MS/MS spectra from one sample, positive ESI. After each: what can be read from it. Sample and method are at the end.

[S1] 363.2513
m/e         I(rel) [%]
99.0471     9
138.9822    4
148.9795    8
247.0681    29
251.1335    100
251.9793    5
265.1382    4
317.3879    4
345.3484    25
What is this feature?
Composition C20H36NaO4+; not identified further. A better scan would help confirm this. tR 1705 s.

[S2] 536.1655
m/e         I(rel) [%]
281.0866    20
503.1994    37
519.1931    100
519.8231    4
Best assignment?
Likely siloxane background ion. A better scan would help confirm this. Confidence 0.93. tR 1758 s.

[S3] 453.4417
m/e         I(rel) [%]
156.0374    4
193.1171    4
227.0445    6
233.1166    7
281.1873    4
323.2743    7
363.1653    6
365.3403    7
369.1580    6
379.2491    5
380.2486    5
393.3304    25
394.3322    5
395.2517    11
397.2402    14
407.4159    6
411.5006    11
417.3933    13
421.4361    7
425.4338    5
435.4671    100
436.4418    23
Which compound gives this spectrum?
Tentative composition C28H57N2O2+. A better scan would help confirm this. Some main peaks are unassigned, so the spectrum may be mixed. tR 1784 s.

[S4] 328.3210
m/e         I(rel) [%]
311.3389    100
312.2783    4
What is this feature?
Composition C20H42NO2+; not identified further. Some main peaks are unassigned, so the spectrum may be mixed. tR 1739 s.

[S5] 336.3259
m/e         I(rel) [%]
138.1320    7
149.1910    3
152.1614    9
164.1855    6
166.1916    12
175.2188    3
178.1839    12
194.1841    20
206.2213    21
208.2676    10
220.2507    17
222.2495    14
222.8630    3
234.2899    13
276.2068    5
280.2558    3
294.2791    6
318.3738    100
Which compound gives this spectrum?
Tentative composition C22H42NO+. A better scan would help confirm this. Some main peaks are unassigned, so the spectrum may be mixed. tR 1768 s.

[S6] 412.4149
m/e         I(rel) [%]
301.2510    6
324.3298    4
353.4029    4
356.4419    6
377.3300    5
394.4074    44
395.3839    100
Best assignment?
Tentative composition C26H54NO2+. A better scan would help confirm this. tR 1787 s.

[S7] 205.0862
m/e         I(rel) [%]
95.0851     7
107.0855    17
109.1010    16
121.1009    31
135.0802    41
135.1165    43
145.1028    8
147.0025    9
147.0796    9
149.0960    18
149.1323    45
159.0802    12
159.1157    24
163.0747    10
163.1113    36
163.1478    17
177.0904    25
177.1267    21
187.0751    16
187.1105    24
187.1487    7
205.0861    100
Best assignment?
Composition C12H13O3+; not identified further. tR 1776 s.

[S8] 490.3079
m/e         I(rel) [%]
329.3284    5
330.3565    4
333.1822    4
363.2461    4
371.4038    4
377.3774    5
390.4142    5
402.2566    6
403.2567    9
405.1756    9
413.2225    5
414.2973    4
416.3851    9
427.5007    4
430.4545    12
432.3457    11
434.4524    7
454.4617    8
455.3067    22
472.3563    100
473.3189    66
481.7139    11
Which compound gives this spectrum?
Tentative composition C28H45NO4P+. This ion alone may not settle the call. Some main peaks are unassigned, so the spectrum may be mixed. tR 1741 s.

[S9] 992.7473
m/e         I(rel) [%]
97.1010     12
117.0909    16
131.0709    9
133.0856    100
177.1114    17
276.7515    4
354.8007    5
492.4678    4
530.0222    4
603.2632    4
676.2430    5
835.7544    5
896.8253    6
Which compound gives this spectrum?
Ion C50H106NO17+, likely [M+NH4]+ of C50H102O17; structure open. Confidence 0.88. tR 1778 s.
Assigned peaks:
- 177.1114 C8H17O4+
- 133.0856 C6H13O3+
- 131.0709 C6H11O3+
- 117.0909 C6H13O2+
- 97.1010 C7H13+
Possible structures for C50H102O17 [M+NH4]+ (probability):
- CCCCCCCCCCCCCCCCCCOCCOCCOCCOCCOCCOCCOCCOCCOCCOCCOCCOCCOCCOCCOCCOCCO: 50%
- CC(C)CCCCCCCCCCCCCCCOCCOCCOCCOCCOCCOCCOCCOCCOCCOCCOCCOCCOCCOCCOCCOCCO: 5%
- none of these: 45%

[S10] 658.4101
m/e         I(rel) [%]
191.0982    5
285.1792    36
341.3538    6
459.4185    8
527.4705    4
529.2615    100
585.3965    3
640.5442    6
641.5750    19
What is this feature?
Tentative composition C41H56NO6+. A better scan would help confirm this. tR 1719 s.

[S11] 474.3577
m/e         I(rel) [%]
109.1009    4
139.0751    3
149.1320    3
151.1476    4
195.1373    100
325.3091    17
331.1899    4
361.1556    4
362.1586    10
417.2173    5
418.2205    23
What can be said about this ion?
Ion C29H48NO4+, likely [M+NH4]+ of C29H44O4; structure open. Confidence 0.71. tR 1782 s.
Assigned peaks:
- 325.3091 C21H41O2+
- 195.1373 C12H19O2+
- 151.1476 C11H19+
- 109.1009 C8H13+

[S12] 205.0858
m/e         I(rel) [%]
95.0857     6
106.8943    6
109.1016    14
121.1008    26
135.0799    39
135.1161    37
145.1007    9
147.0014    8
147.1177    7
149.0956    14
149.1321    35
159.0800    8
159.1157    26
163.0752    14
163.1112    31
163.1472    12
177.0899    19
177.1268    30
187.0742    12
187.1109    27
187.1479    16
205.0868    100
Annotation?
Composition C12H13O3+; not identified further. tR 1716 s.

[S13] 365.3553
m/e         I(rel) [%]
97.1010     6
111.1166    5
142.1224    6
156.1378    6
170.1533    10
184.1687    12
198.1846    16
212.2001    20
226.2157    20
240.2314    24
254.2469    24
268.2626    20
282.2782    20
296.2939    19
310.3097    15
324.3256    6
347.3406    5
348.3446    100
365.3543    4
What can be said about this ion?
Fragments with one fitting formula: 111.1166 C8H15+, 97.1010 C7H13+. tR 1725 s.

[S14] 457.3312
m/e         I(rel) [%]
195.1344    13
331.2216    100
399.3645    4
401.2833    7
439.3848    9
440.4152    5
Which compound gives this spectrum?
Tentative composition C29H45O4+. A better scan would help confirm this. Some main peaks are unassigned, so the spectrum may be mixed. tR 1763 s.

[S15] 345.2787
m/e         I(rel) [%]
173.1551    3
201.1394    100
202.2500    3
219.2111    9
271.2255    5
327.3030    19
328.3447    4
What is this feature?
Composition C23H37O2+; not identified further. A better scan would help confirm this. Some main peaks are unassigned, so the spectrum may be mixed. tR 1723 s.

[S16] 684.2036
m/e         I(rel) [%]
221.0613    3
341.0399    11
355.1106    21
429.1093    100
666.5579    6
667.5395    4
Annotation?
Likely siloxane background ion. A better scan would help confirm this. Confidence 0.93. tR 1752 s.

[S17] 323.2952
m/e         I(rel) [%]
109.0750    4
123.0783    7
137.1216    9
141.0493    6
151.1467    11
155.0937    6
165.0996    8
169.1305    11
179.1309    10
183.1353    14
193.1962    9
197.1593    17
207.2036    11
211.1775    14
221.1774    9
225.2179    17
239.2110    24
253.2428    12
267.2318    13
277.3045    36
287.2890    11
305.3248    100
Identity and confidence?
Tentative composition C21H39O2+. A better scan would help confirm this. Some main peaks are unassigned, so the spectrum may be mixed. tR 1707 s.

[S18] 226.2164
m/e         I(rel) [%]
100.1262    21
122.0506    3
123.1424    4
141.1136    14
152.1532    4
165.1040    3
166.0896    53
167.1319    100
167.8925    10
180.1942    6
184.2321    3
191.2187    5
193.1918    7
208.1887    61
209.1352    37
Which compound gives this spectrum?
Tentative composition C14H28NO+. Some main peaks are unassigned, so the spectrum may be mixed. tR 1737 s.

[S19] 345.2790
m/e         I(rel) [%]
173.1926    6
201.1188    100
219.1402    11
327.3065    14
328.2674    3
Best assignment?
Composition C23H37O2+; not identified further. A better scan would help confirm this. Some main peaks are unassigned, so the spectrum may be mixed. tR 1786 s.

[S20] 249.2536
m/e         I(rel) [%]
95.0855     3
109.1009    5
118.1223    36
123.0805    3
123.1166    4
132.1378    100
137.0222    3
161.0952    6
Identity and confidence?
Fragments with one fitting formula: 132.1378 C7H18NO+, 118.1223 C6H16NO+. tR 1726 s.

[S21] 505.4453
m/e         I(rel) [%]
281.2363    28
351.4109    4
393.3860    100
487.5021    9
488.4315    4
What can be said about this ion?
Tentative formulas, best first: C30H57N4O2+, score 0.10. tR 1715 s.

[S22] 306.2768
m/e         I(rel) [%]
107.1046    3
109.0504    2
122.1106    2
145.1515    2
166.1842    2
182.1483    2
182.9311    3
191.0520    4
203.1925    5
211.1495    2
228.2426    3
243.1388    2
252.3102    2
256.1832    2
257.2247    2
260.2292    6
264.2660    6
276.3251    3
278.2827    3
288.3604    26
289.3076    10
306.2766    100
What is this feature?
Precursor loses CO to 278.2827, C2H2O to 264.2660. tR 1767 s.

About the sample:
Sample origin: Homo sapiens
Instrument: LTQ Orbitrap Velos
Study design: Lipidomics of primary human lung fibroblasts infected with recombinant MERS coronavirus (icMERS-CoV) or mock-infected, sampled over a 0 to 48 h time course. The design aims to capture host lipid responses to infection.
Sample metadata: material: primary lung fibroblasts; time: 48 h; treatment: icMERS-CoV infection; method: lipidomics LC-MS/MS, HSST3 column, positive mode
Data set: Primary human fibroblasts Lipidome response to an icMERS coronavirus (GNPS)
